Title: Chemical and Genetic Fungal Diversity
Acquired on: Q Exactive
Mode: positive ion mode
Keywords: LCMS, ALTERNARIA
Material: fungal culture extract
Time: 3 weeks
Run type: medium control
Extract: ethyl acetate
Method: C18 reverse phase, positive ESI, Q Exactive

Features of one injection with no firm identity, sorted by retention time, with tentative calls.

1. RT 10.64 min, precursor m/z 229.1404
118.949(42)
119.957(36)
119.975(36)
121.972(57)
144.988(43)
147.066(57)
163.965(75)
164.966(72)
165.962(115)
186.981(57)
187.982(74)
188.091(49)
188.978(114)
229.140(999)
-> Best ion formula, uncertain: C10H22NaO4+. This ion alone may not settle the call.

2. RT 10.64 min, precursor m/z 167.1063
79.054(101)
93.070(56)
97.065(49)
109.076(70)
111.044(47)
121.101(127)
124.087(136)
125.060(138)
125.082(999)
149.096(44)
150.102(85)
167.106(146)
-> Likely formula C10H14O2 ([M+H]+, ion C10H15O2+).

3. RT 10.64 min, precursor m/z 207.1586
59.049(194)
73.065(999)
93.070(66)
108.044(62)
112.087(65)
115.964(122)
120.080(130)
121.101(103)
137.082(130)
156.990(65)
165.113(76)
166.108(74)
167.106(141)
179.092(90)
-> Fragments with one fitting formula: 165.113 C8H13N4+, 137.082 C6H9N4+, 120.080 C8H10N+, 112.087 C5H10N3+, 73.065 C4H9O+, 59.049 C3H7O+. Candidate ion formulas, none certain: C10H23O4+ (32% of fragment height). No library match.

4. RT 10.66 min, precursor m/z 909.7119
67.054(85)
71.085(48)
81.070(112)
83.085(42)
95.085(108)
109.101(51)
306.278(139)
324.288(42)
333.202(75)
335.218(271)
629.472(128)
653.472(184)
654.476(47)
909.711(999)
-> Best ion formula, uncertain: C55H98NaO8+.
Peak assignments: 909.711: C55H98NaO8+ (precursor); 653.472: C39H66NaO6+; 629.472: C37H66NaO6+; 335.218: C18H32NaO4+; 333.202: C18H30NaO4+; 109.101: C8H13+; 95.085: C7H11+; 83.085: C6H11+; 81.070: C6H9+; 71.085: C5H11+; 67.054: C5H7+

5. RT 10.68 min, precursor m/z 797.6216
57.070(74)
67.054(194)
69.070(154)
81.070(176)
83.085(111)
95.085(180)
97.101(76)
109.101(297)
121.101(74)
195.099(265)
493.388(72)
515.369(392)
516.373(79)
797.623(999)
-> Best ion formula, uncertain: C48H86NaO7+. Class: Glycerolipids. Estimated probability 0.61.
Peak assignments: 797.623: C48H86NaO7+ (precursor); 515.369: C30H52NaO5+; 493.388: C30H53O5+; 195.099: C9H16NaO3+; 109.101: C8H13+; 97.101: C7H13+; 95.085: C7H11+; 83.085: C6H11+; 81.070: C6H9+; 69.070: C5H9+; 67.054: C5H7+; 57.070: C4H9+

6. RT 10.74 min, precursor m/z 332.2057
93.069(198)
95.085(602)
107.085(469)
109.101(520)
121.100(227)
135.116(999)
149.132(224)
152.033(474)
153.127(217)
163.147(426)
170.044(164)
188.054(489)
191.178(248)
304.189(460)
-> Best ion formula, uncertain: C16H30NO6+. This scan alone may not settle the call. Estimated probability 0.79.
Peak assignments: 191.178: C14H23+; 188.054: C7H10NO5+; 170.044: C7H8NO4+; 163.147: C12H19+; 153.127: C10H17O+; 152.033: C7H6NO3+; 149.132: C11H17+; 135.116: C10H15+; 109.101: C8H13+; 107.085: C8H11+; 95.085: C7H11+; 93.069: C7H9+

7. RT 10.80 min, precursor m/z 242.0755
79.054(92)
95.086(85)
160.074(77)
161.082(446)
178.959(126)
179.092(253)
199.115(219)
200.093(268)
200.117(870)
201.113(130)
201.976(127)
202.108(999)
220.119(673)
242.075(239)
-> Formula: undetermined. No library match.

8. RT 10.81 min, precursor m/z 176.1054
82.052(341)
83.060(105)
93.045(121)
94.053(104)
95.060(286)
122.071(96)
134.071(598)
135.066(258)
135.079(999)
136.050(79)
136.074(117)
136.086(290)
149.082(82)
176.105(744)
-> Fragments with one fitting formula: 149.082 C7H9N4+, 136.086 C7H10N3+, 135.066 C6H7N4+, 134.071 C7H8N3+, 122.071 C6H8N3+. Formula: undetermined. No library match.
